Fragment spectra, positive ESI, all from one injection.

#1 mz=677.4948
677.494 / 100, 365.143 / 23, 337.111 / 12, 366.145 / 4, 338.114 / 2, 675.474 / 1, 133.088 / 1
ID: Candidate ion formulas, none certain: C40H70O6P+ (100% of fragment height). Observed at 7.8 min.

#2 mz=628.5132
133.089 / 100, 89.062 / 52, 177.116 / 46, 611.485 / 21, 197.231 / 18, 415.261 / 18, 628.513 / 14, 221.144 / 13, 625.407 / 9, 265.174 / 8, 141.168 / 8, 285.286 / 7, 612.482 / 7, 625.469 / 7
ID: Neutral losses: NH3 to 611.485. Observed at 7.8 min.

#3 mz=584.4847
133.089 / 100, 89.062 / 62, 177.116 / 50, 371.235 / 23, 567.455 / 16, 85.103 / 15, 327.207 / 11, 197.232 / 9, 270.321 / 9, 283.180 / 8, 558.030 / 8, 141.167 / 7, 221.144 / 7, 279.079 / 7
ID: Neutral losses: NH3 to 567.455. Observed at 7.9 min.

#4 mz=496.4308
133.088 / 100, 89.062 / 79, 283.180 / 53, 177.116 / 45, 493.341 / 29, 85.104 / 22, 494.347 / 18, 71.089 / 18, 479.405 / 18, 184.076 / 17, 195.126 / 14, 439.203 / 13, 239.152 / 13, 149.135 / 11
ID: Neutral losses: NH3 to 479.405. Observed at 7.9 min.

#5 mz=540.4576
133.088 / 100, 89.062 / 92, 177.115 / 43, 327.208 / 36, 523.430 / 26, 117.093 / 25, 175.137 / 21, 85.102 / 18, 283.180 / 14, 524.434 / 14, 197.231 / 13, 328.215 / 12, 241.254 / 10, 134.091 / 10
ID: Neutral losses: NH3 to 523.430. Low-mass fragments fit 85.102 C6H13+. Observed at 7.9 min.

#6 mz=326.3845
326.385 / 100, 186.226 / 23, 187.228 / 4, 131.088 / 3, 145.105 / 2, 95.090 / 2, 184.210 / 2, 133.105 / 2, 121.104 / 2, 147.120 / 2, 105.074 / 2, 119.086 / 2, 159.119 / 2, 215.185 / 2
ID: Low-mass fragments fit 119.086 C9H11+. Observed at 7.9 min.

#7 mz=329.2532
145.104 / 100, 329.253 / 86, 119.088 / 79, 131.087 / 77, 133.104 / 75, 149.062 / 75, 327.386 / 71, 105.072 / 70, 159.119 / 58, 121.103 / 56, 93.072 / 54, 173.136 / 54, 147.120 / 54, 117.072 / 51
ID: No annotation. Observed at 7.9 min.

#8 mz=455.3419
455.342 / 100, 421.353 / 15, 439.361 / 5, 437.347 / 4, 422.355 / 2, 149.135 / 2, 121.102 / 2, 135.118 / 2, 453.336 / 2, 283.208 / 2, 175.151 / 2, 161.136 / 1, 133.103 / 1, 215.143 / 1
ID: Neutral losses: H2S to 421.353. Low-mass fragments fit 135.118 C10H15+, 133.103 C10H13+, 121.102 C9H13+. Observed at 8.1 min.

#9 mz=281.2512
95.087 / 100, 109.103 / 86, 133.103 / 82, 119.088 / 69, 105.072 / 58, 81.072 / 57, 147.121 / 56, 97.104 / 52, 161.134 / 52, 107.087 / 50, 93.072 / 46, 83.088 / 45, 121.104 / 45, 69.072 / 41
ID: Composition C18H33O2+; not identified further. A better scan would help confirm this. Some main peaks are unassigned, so the spectrum may be mixed. Observed at 8.1 min.

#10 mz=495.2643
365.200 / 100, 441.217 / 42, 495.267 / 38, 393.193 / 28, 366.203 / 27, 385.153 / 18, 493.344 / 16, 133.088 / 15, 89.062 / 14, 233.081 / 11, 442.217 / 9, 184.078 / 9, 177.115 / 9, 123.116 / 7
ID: Ion formula probably C30H40O4P+. A better scan would help confirm this. Observed at 8.1 min.

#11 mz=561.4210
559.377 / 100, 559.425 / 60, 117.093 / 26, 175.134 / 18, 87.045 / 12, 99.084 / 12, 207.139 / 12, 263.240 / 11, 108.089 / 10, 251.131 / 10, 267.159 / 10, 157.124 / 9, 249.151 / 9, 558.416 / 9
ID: Low-mass fragments fit 157.124 C9H17O2+, 117.093 C6H13O2+, 87.045 C4H7O2+. Observed at 8.2 min.

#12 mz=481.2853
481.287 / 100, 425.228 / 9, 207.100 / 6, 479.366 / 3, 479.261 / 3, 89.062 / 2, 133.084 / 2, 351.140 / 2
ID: Ion formula probably C32H37N2O2+. A better scan would help confirm this. Observed at 8.3 min.

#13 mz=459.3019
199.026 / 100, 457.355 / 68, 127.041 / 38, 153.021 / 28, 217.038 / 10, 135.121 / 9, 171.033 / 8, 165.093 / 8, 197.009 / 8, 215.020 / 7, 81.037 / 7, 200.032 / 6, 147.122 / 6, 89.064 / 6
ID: Ion formula probably C24H43O8+. A better scan would help confirm this. Some main peaks are unassigned, so the spectrum may be mixed. Observed at 8.3 min.

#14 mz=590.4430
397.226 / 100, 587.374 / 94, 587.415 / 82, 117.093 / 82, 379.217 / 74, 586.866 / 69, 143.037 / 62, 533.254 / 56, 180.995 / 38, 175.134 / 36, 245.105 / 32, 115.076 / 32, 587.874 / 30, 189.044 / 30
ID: Low-mass fragments fit 117.093 C6H13O2+. Observed at 8.4 min.

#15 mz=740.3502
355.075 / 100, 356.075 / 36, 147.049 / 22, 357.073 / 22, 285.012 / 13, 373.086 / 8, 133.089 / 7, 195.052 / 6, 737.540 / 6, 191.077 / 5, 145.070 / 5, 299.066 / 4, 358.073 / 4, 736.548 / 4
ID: Likely siloxane background ion. A better scan would help confirm this. Observed at 8.4 min.

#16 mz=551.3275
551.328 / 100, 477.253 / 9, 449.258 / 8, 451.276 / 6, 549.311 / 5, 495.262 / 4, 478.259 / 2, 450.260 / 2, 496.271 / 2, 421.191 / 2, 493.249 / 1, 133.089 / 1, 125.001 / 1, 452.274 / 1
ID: Ion formula probably C33H44FN2O4+. A better scan would help confirm this. Observed at 8.4 min.

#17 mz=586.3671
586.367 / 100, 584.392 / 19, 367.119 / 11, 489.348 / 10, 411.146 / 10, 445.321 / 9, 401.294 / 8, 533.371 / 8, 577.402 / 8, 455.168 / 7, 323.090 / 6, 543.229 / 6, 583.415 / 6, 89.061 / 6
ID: Low-mass fragments fit 89.061 C4H9O2+. Commonly read as 89.061 (polyethylene glycol unit), though other structures fit. Observed at 8.5 min.

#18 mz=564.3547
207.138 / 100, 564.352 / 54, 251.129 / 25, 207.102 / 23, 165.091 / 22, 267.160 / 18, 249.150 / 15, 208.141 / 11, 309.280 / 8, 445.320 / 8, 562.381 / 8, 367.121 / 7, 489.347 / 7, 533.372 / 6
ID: Candidate ion formulas, none certain: C31H50NO8+ (77% of fragment height). Observed at 8.5 min.

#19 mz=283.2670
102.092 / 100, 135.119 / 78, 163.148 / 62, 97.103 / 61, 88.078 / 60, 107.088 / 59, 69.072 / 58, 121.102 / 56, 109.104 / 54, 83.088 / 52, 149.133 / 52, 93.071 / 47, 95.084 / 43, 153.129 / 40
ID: Composition C18H35O2+; not identified further. A better scan would help confirm this. Some main peaks are unassigned, so the spectrum may be mixed. Observed at 8.5 min.

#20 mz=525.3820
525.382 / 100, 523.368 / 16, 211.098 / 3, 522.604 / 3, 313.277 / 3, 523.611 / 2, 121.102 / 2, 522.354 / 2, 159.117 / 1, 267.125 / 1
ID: Composition C28H54NaO7+; not identified further. A better scan would help confirm this. Observed at 8.6 min.

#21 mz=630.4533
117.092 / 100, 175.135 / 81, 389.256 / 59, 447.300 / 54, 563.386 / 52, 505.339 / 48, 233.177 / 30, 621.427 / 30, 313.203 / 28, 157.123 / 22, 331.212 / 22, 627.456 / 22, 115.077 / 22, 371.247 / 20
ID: Low-mass fragments fit 115.077 C6H11O2+. Observed at 8.6 min.

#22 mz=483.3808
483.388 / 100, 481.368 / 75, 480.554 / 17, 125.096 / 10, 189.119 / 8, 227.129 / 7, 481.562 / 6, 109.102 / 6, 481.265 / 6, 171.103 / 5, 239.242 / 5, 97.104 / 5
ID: Composition C30H52NaO3+; not identified further. A better scan would help confirm this. Observed at 8.6 min.

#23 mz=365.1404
365.141 / 100 (C22H21O5+ precursor), 145.102 / 19 (C11H13+), 159.118 / 15 (C12H15+), 133.101 / 7 (C10H13+), 243.099 / 6, 95.087 / 6 (C7H11+), 147.118 / 5 (C11H15+), 131.089 / 5, 105.035 / 5 (C7H5O+), 173.135 / 5, 109.103 / 4, 185.136 / 4, 135.119 / 4, 157.101 / 4 (C12H13+)
ID: Ion formula probably C22H21O5+. Observed at 8.8 min.

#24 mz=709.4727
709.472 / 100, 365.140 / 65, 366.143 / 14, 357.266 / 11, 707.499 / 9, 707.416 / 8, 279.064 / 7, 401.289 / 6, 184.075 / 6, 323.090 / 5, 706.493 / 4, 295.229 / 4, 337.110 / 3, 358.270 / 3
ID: Candidate ion formulas, none certain: C43H65O8+ (74% of fragment height). Observed at 8.8 min.

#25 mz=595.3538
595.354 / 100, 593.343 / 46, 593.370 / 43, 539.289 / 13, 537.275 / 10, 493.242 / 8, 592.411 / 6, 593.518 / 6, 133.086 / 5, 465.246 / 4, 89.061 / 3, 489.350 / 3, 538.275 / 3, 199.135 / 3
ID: Neutral losses: C4H8 to 539.289. Low-mass fragments fit 89.061 C4H9O2+. Observed at 8.8 min.

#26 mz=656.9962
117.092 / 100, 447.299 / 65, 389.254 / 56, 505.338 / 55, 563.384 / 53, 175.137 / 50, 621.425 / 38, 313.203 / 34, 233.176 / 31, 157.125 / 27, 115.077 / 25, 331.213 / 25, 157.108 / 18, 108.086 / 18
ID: Low-mass fragments fit 115.077 C6H11O2+. Observed at 8.8 min.

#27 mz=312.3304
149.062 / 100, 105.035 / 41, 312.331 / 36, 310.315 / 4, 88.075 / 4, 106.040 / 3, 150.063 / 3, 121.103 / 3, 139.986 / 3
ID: Composition C20H42NO+; not identified further. A better scan would help confirm this. Some main peaks are unassigned, so the spectrum may be mixed. Observed at 8.9 min.

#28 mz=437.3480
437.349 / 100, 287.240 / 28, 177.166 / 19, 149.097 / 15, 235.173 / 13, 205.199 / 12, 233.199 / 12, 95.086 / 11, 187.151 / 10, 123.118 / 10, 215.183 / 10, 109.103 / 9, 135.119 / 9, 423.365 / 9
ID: Low-mass fragments fit 123.118 C9H15+, 95.086 C7H11+. Observed at 8.9 min.

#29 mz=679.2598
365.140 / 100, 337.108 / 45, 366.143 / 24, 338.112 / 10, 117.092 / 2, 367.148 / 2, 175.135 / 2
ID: Candidate ion formulas, none certain: C33H43O15+ (87% of fragment height); C31H44NaO15+ (87% of fragment height). Observed at 9.0 min.

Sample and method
Source: Homo sapiens
Mass spectrometer: maXis
Preparation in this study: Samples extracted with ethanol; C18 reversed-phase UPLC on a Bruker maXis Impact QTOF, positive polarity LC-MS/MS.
Material: feces
Clinical group: healthy late preterm infant
Method: C18 RP-UPLC maXis Impact positive mode
Tags: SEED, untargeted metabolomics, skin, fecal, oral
